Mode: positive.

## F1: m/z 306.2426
major: 306.2425 [precursor] | moderate: 288.1945, 288.2320 [C19H30NO+] | minor: 260.2007 [C17H26NO+], 190.1220 [C12H16NO+], 270.1847, 192.1381 [C12H18NO+], 204.1378 [C13H18NO+], 206.1909 [C14H24N+], 274.2163 [C18H28NO+], 71.0857 [C5H11+], 106.0648 [C7H8N+], 81.0701 [C6H9+], 289.1803, 55.0547, 260.2373, 99.0804, 95.0854, 123.0804, 161.0789, 160.0757, 172.1112, 120.0808, 67.0545, 69.0702, 135.0801, 79.0544, 242.1894
-> The ion is C19H32NO2+. tR 280 s.

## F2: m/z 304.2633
major: 304.2634 [precursor] | moderate: 81.0700 [C6H9+], 67.0545 [C5H7+], 286.1803, 95.0854 [C7H11+] | minor: 98.0600 [C5H8NO+], 93.0698 [C7H9+], 107.0855 [C8H11+], 109.1011 [C8H13+], 121.1011, 79.0544 [C6H7+], 160.0755, 69.0702 [C5H9+], 135.1166 [C10H15+], 55.0547 [C4H7+], 83.0856 [C6H11+], 97.1012 [C7H13+], 134.0962 [C9H12N+], 133.1007, 91.0543 [C7H7+], 119.0856 [C9H11+], 123.1166 [C9H15+], 147.1165 [C11H15+], 86.0601 [C4H8NO+], 124.1123 [C8H14N+], 105.0702 [C8H9+], 152.1070 [C9H14NO+], 122.0601 [C7H8NO+]
-> Best ion formula, uncertain: C20H34NO+. tR 283 s.

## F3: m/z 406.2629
major: 126.0218 [C2H8NO3S+] | moderate: 236.1757, 406.2667 [precursor] | minor: 81.0700 [C6H9+], 97.1011 [C7H13+], 83.0856 [C6H11+], 95.0853 [C7H11+], 69.0702 [C5H9+], 378.2748, 71.0858 [C5H11+], 109.1011 [C8H13+], 57.0703 [C4H9+], 67.0546, 108.0114, 155.1427, 133.1008, 263.2372, 245.2253, 161.1324, 107.0856, 147.1169, 123.1163, 55.0547, 119.0856, 93.0699, 110.0598, 130.0496, 125.0958
-> Likely formula C20H39NO5S ([M+H]+, ion C20H40NO5S+). Likely class: Fatty Acyls. tR 289 s.

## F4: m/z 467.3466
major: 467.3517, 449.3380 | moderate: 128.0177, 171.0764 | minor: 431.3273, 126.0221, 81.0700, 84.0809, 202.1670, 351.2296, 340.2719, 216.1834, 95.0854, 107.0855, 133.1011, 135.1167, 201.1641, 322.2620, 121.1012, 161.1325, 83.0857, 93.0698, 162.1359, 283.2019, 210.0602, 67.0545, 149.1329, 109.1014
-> Tentative formulas, best first: C26H47N2O5+, score 0.87. If right, neutral C26H46N2O5, [M+H]+. Assuming C26H47N2O5+: assigned ions: 449.3380 C26H45N2O4+, 431.3273 C26H43N2O3+, 283.2019 C15H27N2O3+, 201.1641 C15H21+, 171.0764 C7H11N2O3+, 161.1325 C12H17+, 149.1329 C11H17+, 135.1167 C10H15+, 109.1014 C8H13+, 107.0855 C8H11+, 95.0854 C7H11+, 93.0698 C7H9+, 84.0809 C5H10N+, 83.0857 C6H11+, 81.0700 C6H9+, 67.0545 C5H7+. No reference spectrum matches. tR 275 s.

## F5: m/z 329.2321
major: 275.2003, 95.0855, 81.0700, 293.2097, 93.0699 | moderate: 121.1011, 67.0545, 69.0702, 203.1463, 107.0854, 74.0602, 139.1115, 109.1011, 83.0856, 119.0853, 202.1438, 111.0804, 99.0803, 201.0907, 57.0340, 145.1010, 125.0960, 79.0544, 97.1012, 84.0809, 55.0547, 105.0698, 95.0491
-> Precursor loses 2 H2O to 293.2097, 3 H2O to 275.2003. Low-mass fragments fit 139.1115 C9H15O+, 125.0960 C8H13O+, 119.0853 C9H11+, 111.0804 C7H11O+, 109.1011 C8H13+, 107.0854 C8H11+, 105.0698 C8H9+, 99.0803 C6H11O+, 97.1012 C7H13+, 95.0855 C7H11+, 95.0491 C6H7O+, 93.0699 C7H9+, 84.0809 C5H10N+, 83.0856 C6H11+, 81.0700 C6H9+, 79.0544 C6H7+, 74.0602 C3H8NO+, 69.0702 C5H9+, 67.0545 C5H7+, 57.0340 C3H5O+, 55.0547 C4H7+. No formula scored well. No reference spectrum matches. tR 274 s.

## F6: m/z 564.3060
major: 147.0439 [C9H7O2+], 418.2690 [C23H36N3O4+], 204.1018 [C12H14NO2+] | moderate: 400.2582 [C23H34N3O3+], 272.2332 [C14H30N3O2+] | minor: 255.2066 [C14H27N2O2+], 252.1587 [C14H22NO3+], 119.0490 [C8H7O+], 401.2423 [C23H33N2O4+], 234.1486, 91.0540
-> Best ion formula, uncertain: C32H42N3O6+. tR 304 s.

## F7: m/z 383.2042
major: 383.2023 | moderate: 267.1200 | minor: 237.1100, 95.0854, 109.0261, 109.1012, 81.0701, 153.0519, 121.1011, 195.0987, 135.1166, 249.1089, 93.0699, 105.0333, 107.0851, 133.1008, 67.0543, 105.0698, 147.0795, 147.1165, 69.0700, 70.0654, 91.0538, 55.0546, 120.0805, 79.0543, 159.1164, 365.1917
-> Low-mass fragments fit 159.1164 C12H15+, 147.1165 C11H15+, 135.1166 C10H15+, 120.0805 C8H10N+, 109.1012 C8H13+, 107.0851 C8H11+, 105.0698 C8H9+, 95.0854 C7H11+, 93.0699 C7H9+, 91.0538 C7H7+, 81.0701 C6H9+, 79.0543 C6H7+, 70.0654 C4H8N+, 69.0700 C5H9+, 67.0543 C5H7+, 55.0546 C4H7+. No formula scored well. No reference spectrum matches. tR 292 s.

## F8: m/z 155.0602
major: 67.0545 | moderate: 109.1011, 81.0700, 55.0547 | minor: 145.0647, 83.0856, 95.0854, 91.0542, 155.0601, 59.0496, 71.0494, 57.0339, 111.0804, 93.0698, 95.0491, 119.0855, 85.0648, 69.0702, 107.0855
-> Low-mass fragments fit 95.0854 C7H11+, 91.0542 C7H7+. No formula scored well. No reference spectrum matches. tR 263 s.

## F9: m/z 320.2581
major: 320.2582 [precursor] | moderate: 302.2112, 302.2477 [C20H32NO+] | minor: 274.2162 [C18H28NO+], 196.1329 [C11H18NO2+], 302.1758, 62.0604 [C2H8NO+], 71.0858 [C5H11+], 126.0219, 284.2016, 95.0854 [C7H11+], 99.0805 [C6H11O+], 81.0699 [C6H9+], 124.1118 [C8H14N+], 204.1367, 79.0543 [C6H7+], 93.0700 [C7H9+], 107.0855 [C8H11+], 274.1811, 67.0546 [C5H7+], 259.2052 [C18H27O+], 274.2518, 83.0856, 119.0854, 133.1012, 106.0652, 162.0909, 120.0807
-> The ion is C20H34NO2+. tR 299 s.

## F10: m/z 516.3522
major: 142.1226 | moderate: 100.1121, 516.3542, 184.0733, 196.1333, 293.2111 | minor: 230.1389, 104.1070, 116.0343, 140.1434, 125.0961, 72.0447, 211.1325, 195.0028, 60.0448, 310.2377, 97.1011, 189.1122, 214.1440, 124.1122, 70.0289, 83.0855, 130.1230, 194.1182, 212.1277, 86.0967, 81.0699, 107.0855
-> Tentative formulas, best first: C27H50NO8+, score 0.70. Assuming C27H50NO8+: fragment formulas: 310.2377 C18H32NO3+, 293.2111 C18H29O3+, 230.1389 C11H20NO4+, 211.1325 C12H19O3+, 196.1333 C11H18NO2+, 189.1122 C9H17O4+, 125.0961 C8H13O+, 97.1011 C7H13+. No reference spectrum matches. tR 285 s.

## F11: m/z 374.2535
major: 74.0602 [C3H8NO+], 70.0290 [C3H4NO+], 218.1387 [C10H20NO4+], 114.1276 [C7H16N+], 200.1281 [C10H18NO3+] | moderate: 215.1515, 182.1173 [C10H16NO2+], 132.1019 [C6H14NO2+], 100.0392 [C4H6NO2+], 146.1174 [C7H16NO2+], 95.0855 [C7H11+], 374.2503 [precursor], 174.1488 [C9H20NO2+], 183.1251, 232.1539 [C11H22NO4+], 84.0445 [C4H6NO+], 81.0700 [C6H9+], 125.0958 [C8H13O+], 152.1069 [C9H14NO+], 109.1010 [C8H13+], 173.1170 [C9H17O3+], 72.0445 [C3H6NO+], 97.1011 [C7H13+], 93.0699 [C7H9+], 96.0445 [C5H6NO+], 99.0804 [C6H11O+], 187.1328 [C10H19O3+], 55.0546 [C4H7+]
-> Best ion formula, uncertain: C19H36NO6+. tR 273 s.

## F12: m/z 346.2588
major: 188.1644 [C10H22NO2+] | moderate: 155.0942, 346.2573 [precursor], 60.0448, 150.0914 [C9H12NO+], 190.1072 [C8H16NO4+], 70.0290, 173.1045, 69.0702 [C5H9+], 81.0699 [C6H9+], 143.0702 [C7H11O3+], 141.1272 [C9H17O+], 86.0965, 127.0991, 216.1229 [C10H18NO4+], 171.1619, 71.0858 [C5H11+], 67.0545 [C5H7+], 74.0603, 95.0855 [C7H11+], 168.1020 [C9H14NO2+], 57.0703 [C4H9+], 186.1127 [C9H16NO3+], 79.0545 [C6H7+], 110.0727, 93.0698 [C7H9+], 111.0803 [C7H11O+], 97.0646 [C6H9O+]
-> Best ion formula, uncertain: C18H36NO5+. tR 277 s.

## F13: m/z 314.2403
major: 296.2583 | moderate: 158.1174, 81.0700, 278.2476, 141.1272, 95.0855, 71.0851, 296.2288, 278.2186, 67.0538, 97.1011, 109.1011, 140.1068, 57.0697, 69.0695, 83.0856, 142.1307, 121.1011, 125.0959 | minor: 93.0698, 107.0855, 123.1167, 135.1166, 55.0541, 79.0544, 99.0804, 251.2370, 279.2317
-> Best ion formula, uncertain: C18H33O4+. The selected precursor is its M+1 isotope peak. tR 288 s.

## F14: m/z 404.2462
major: 126.0218 [C2H8NO3S+] | moderate: 279.2318 [C18H31O2+], 81.0700 [C6H9+], 95.0854 [C7H11+], 67.0545 [C5H7+], 104.0706 [C4H10NO2+] | minor: 109.1012 [C8H13+], 261.2212 [C18H29O+], 69.0701 [C5H9+], 121.1011, 135.1169 [C10H15+], 107.0854 [C8H11+], 93.0697 [C7H9+], 386.2726, 123.1164 [C9H15+], 108.0115 [C2H6NO2S+], 149.1322 [C11H17+], 260.0940, 83.0856, 137.1323, 243.2096, 86.0964, 79.0543, 139.1117, 133.1017, 97.1010, 86.0597, 136.0618
-> Likely formula C20H37NO5S ([M+H]+, ion C20H38NO5S+). Likely class: Fatty Acyls. tR 268 s.

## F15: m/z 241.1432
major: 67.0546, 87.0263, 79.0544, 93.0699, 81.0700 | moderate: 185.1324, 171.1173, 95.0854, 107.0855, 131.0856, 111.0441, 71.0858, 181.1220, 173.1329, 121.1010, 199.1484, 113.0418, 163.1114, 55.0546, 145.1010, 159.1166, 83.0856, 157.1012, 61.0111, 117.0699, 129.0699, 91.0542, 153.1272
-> Precursor loses C2H4O2 to 181.1220, C6H10O4 to 95.0854. Low-mass fragments fit 173.1329 C13H17+, 163.1114 C11H15O+, 153.1272 C10H17O+, 111.0441 C6H7O2+, 107.0855 C8H11+, 95.0854 C7H11+, 93.0699 C7H9+, 91.0542 C7H7+, 83.0856 C6H11+, 81.0700 C6H9+, 79.0544 C6H7+, 71.0858 C5H11+, 67.0546 C5H7+, 55.0546 C4H7+. No formula scored well. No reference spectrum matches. tR 262 s.

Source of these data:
Source given for the study: environmental samples
Mass spectrometer: Q Exactive
Method: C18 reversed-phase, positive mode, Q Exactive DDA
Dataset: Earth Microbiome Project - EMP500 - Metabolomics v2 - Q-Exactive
